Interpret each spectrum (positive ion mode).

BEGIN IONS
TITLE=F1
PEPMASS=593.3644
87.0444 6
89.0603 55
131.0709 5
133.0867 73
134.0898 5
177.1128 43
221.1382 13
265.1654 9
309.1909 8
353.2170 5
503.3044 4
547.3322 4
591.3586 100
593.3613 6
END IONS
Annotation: By mass alone: 89.0603 C4H9O2+, 87.0444 C4H7O2+. Often a marker: 89.0603 (polyethylene glycol unit); isomers are possible. Retention 182 s.

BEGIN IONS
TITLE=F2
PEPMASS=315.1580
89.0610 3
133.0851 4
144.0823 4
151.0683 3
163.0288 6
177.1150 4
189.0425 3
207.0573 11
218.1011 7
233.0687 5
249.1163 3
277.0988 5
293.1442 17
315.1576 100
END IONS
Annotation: Tentative composition C19H23O4+. This scan alone may not settle the call. Retention 182 s.

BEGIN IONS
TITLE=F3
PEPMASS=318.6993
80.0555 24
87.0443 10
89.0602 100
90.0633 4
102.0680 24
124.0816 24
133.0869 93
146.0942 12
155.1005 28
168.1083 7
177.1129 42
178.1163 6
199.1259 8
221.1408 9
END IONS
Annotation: By mass alone: 89.0602 C4H9O2+, 87.0443 C4H7O2+. Often a marker: 89.0602 (polyethylene glycol unit); isomers are possible. Retention 184 s.

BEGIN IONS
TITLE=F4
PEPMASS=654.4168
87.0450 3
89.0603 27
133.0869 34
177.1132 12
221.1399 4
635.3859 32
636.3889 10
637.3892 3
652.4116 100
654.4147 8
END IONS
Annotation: Likely HO-PEG14-OH, OCCOCCOCCOCCOCCOCCOCCOCCOCCOCCOCCOCCOCCOCCO (C28H58O15, [M+NH4]+). What was isolated is the M+2 isotope of that ion. Retention 185 s.

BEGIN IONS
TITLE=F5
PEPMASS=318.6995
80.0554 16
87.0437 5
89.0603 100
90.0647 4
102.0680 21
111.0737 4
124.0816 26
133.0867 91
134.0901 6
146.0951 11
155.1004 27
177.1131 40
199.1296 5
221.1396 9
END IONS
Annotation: By mass alone: 89.0603 C4H9O2+. Often a marker: 89.0603 (polyethylene glycol unit); isomers are possible. Retention 186 s.

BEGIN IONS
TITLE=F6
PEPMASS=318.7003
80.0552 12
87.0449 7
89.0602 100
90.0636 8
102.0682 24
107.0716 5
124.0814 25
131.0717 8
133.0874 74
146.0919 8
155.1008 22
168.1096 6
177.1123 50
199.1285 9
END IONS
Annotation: By mass alone: 89.0602 C4H9O2+. Often a marker: 89.0602 (polyethylene glycol unit); isomers are possible. Retention 187 s.

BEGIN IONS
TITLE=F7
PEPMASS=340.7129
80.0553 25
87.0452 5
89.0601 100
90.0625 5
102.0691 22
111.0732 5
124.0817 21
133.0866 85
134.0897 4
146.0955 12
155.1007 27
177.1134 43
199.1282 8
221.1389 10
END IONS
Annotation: By mass alone: 89.0601 C4H9O2+. Often a marker: 89.0601 (polyethylene glycol unit); isomers are possible. Retention 188 s.

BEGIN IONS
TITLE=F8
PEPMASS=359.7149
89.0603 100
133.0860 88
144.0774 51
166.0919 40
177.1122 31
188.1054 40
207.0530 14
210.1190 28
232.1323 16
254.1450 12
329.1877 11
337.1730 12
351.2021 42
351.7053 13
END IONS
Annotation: By mass alone: 89.0603 C4H9O2+. Often a marker: 89.0603 (polyethylene glycol unit); isomers are possible. Retention 188 s.

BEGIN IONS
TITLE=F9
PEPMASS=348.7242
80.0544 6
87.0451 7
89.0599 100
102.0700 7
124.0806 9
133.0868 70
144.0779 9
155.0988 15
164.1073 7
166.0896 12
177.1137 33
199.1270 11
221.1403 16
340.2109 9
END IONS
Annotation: By mass alone: 89.0599 C4H9O2+. Often a marker: 89.0599 (polyethylene glycol unit); isomers are possible. Retention 188 s.

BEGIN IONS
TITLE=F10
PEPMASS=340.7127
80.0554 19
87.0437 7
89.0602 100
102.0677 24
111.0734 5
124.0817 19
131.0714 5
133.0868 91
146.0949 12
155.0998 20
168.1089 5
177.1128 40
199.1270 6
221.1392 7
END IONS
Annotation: By mass alone: 89.0602 C4H9O2+, 87.0437 C4H7O2+. Often a marker: 89.0602 (polyethylene glycol unit); isomers are possible. Retention 189 s.

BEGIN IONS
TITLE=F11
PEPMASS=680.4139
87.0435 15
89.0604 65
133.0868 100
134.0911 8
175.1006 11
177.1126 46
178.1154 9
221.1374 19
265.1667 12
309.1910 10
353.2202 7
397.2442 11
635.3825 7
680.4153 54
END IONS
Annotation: By mass alone: 89.0604 C4H9O2+, 87.0435 C4H7O2+. Often a marker: 89.0604 (polyethylene glycol unit); isomers are possible. Retention 190 s.

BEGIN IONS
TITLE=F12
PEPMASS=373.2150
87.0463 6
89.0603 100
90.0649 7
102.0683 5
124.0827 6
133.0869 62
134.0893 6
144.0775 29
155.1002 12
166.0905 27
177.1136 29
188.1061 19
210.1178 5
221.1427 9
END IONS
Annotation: Probably not a sample metabolite as such: magnesium adduct ion, MgC11H33N4O8+. Retention 192 s.

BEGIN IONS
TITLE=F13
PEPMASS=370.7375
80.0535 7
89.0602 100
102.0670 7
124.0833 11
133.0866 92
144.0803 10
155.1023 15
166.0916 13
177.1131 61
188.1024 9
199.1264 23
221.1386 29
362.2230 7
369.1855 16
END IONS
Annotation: By mass alone: 144.0803 C10H10N+, 89.0602 C4H9O2+. Often a marker: 89.0602 (polyethylene glycol unit); isomers are possible. Retention 192 s.

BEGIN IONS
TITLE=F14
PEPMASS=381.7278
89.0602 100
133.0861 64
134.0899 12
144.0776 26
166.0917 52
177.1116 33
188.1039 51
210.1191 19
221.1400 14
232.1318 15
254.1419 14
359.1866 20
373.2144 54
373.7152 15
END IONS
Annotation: By mass alone: 89.0602 C4H9O2+. Often a marker: 89.0602 (polyethylene glycol unit); isomers are possible. Retention 192 s.

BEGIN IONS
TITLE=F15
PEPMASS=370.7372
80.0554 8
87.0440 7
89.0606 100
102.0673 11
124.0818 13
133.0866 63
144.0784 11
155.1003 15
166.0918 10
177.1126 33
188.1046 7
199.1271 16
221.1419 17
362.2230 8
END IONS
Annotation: By mass alone: 87.0440 C4H7O2+. Retention 193 s.

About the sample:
Species: Homo sapiens
Acquired on: maXis impact HD
This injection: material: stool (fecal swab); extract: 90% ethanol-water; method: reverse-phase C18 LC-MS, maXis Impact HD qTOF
Data set: American Gut Phase 1 - Metabolomics
Repository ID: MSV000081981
